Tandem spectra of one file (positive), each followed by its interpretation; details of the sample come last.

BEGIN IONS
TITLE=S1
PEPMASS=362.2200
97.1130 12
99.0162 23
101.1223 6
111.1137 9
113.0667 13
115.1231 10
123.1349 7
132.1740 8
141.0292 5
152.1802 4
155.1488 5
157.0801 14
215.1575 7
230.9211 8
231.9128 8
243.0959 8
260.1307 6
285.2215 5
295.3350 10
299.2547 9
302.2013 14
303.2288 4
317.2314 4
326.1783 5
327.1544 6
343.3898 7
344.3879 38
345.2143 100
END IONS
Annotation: Small ions: 141.0292 C5H5N2O3+, 115.1231 C6H15N2+. Elutes at 986 s.

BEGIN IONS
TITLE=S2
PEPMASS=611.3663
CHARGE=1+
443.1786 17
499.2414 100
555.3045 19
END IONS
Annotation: Best ion formula, uncertain: C40H52O3P+. Class: Benzene and substituted derivatives. (p = 0.66). Elutes at 989 s.
Candidates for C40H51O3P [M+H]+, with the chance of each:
  CC(C)(C)c1ccc(OP(Oc2ccc(-c3ccccc3)cc2)Oc2ccc(C(C)(C)C)cc2C(C)(C)C)c(C(C)(C)C)c1 (in silico): 0.10
  none of these: 0.90
Assigned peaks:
  m/z 443.1786 C28H28O3P+
  m/z 499.2414 C32H36O3P+
  m/z 555.3045 C36H44O3P+

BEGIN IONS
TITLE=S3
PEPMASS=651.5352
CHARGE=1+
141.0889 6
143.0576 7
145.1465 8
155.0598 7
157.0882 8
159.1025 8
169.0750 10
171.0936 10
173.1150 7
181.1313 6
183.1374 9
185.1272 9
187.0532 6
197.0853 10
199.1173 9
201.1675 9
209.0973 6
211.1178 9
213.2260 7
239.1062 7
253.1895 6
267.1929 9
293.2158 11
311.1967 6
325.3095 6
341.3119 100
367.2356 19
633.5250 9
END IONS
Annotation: The ion is C43H71O4+. This scan alone may not settle the call. Elutes at 993 s.

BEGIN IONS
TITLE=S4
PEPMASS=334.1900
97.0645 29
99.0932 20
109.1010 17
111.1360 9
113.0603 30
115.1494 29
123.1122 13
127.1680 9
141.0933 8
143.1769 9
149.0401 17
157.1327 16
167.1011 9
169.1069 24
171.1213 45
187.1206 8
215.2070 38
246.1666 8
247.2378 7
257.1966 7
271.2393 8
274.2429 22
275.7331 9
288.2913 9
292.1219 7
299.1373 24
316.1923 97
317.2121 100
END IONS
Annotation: Small ions: 113.0603 C6H9O2+, 109.1010 C8H13+. Elutes at 1013 s.

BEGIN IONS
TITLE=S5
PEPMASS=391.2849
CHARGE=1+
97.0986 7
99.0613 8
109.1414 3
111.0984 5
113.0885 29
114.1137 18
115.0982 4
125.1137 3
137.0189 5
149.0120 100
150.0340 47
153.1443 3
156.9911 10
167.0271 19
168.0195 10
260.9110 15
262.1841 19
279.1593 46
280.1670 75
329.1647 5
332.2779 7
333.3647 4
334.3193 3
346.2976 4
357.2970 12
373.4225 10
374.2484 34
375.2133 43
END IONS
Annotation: Best ion formula, uncertain: C24H39O4+. Some main peaks are unassigned, so the spectrum may be mixed. Elutes at 1014 s.

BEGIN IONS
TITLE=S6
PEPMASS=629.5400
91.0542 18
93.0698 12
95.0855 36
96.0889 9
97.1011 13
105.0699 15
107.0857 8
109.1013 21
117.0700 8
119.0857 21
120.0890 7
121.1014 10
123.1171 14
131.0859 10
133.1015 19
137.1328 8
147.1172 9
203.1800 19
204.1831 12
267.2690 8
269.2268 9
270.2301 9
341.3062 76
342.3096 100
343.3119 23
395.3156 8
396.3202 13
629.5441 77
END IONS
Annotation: Small ions: 147.1172 C11H15+, 137.1328 C10H17+, 133.1015 C10H13+, 131.0859 C10H11+, 123.1171 C9H15+, 121.1014 C9H13+, 119.0857 C9H11+, 117.0700 C9H9+, 109.1013 C8H13+, 107.0857 C8H11+, 105.0699 C8H9+, 97.1011 C7H13+, 95.0855 C7H11+, 93.0698 C7H9+, 91.0542 C7H7+. Commonly read as 91.0542 (benzyl or tropylium), though other structures fit. Elutes at 1020 s.

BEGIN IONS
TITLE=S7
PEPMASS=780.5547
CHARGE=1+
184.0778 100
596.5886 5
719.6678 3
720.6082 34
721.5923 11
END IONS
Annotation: Best ion formula, uncertain: C44H79NO8P+. This scan alone may not settle the call. Some main peaks are unassigned, so the spectrum may be mixed. Elutes at 1022 s.

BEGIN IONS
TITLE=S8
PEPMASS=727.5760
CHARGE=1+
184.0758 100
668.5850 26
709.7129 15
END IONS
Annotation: C41H80N2O6P+; most likely C41H79N2O6P as [M+H]+. No structure assigned. Class: Sphingolipids. (p = 0.89). Elutes at 1024 s.
Assigned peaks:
  m/z 184.0758 C12H10NO+

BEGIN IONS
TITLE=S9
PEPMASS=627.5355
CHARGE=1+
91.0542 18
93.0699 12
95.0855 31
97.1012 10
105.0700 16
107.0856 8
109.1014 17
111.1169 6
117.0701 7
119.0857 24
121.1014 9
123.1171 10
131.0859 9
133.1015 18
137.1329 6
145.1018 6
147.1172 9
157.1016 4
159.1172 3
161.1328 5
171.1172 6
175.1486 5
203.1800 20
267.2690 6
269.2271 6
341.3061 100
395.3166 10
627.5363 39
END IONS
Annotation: Best ion formula, uncertain: C41H71O4+. Elutes at 1025 s.
Assigned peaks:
  m/z 91.0542 C7H7+
  m/z 93.0699 C7H9+
  m/z 95.0855 C7H11+
  m/z 97.1012 C7H13+
  m/z 105.0700 C8H9+
  m/z 107.0856 C8H11+
  m/z 109.1014 C8H13+
  m/z 111.1169 C8H15+
  m/z 117.0701 C9H9+
  m/z 119.0857 C9H11+
  m/z 121.1014 C9H13+
  m/z 123.1171 C9H15+
  m/z 131.0859 C10H11+
  m/z 133.1015 C10H13+
  m/z 137.1329 C10H17+
  m/z 145.1018 C11H13+
  m/z 147.1172 C11H15+
  m/z 157.1016 C12H13+
  m/z 161.1328 C12H17+
  m/z 171.1172 C13H15+
  m/z 175.1486 C13H19+
  m/z 203.1800 C15H23+
  m/z 267.2690 C18H35O+
  m/z 269.2271 C20H29+
  m/z 341.3061 C21H41O3+
  m/z 395.3166 C24H43O4+
  m/z 627.5363 C41H71O4+ precursor

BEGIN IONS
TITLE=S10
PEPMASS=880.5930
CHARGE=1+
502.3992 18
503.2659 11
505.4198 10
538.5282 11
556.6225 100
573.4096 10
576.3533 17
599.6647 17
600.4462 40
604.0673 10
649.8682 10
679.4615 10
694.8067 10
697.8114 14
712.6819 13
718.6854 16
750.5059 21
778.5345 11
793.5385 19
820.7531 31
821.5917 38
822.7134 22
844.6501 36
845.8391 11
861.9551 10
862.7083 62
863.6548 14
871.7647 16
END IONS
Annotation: Best ion formula, uncertain: C45H87NO13P+. This scan alone may not settle the call. Elutes at 1033 s.

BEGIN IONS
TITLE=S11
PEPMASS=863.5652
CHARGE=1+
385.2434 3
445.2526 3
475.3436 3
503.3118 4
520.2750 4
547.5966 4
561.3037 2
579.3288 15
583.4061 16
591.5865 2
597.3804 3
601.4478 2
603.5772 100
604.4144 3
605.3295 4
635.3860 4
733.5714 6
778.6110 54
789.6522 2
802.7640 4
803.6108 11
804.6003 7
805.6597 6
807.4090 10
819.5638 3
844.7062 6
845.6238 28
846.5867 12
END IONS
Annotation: Best ion formula, uncertain: C45H84O13P+. This scan alone may not settle the call. Elutes at 1034 s.

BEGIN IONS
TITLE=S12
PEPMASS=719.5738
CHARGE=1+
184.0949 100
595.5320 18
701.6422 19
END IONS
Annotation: Best ion formula, uncertain: C39H80N2O7P+. This scan alone may not settle the call. Elutes at 1048 s.

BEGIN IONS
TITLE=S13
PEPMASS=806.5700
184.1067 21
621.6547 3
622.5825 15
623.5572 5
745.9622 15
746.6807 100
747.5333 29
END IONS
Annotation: The ion is C46H81NO8P+. This scan alone may not settle the call. Some main peaks are unassigned, so the spectrum may be mixed. Elutes at 1051 s.

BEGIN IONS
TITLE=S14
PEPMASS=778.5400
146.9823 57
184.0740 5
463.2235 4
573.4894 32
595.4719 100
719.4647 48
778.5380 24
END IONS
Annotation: Best ion formula, uncertain: C42H78NNaO8P+. Class: Glycerophospholipids. (p = 0.51). Elutes at 1054 s.
Assigned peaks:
  m/z 146.9823 C2H5NaO4P+
  m/z 573.4894 C37H65O4+
  m/z 719.4647 C39H69NaO8P+
  m/z 778.5380 C42H78NNaO8P+ precursor

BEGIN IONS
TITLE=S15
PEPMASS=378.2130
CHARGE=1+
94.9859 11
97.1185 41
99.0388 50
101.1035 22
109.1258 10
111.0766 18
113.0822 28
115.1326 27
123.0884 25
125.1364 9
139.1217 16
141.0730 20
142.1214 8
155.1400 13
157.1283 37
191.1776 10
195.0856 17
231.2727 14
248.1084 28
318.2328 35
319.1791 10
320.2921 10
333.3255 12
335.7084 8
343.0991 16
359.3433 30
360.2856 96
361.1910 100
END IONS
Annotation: Small ions: 113.0822 C4H9N4+. Elutes at 1063 s.

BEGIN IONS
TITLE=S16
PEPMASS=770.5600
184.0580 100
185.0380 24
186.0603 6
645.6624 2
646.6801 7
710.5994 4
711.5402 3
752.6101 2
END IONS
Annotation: Best ion formula, uncertain: C43H79NO8P+. What was isolated is the M+2 isotope of that ion. Elutes at 1064 s.

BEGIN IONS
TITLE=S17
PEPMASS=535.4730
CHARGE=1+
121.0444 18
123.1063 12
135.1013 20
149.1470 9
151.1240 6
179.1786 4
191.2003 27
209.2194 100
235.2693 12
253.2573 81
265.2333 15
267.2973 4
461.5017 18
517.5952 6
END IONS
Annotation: Best ion formula, uncertain: C34H63O4+. This scan alone may not settle the call. Elutes at 1079 s.

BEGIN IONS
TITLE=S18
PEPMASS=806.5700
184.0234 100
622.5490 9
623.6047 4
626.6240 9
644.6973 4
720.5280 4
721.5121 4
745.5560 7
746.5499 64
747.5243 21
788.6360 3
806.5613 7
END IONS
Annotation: C46H81NO8P+; most likely C46H80NO8P as [M+H]+. No structure assigned. Class: Glycerophospholipids. This scan alone may not settle the call. (p = 0.86). Elutes at 1080 s.
Assigned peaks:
  m/z 184.0234 C7H6NO5+
  m/z 626.6240 C43H80NO+
  m/z 745.5560 C45H78O6P+
  m/z 746.5499 C44H77NO6P+
  m/z 747.5243 C43H74NO7P+•

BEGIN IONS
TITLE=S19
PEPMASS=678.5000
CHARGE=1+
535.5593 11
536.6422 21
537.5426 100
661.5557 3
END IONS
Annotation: Reads as inorganic or metal-containing ion. This scan alone may not settle the call. (p = 0.78). Elutes at 1083 s.

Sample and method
Source: Homo sapiens
Instrument: LTQ Velos ETD
Study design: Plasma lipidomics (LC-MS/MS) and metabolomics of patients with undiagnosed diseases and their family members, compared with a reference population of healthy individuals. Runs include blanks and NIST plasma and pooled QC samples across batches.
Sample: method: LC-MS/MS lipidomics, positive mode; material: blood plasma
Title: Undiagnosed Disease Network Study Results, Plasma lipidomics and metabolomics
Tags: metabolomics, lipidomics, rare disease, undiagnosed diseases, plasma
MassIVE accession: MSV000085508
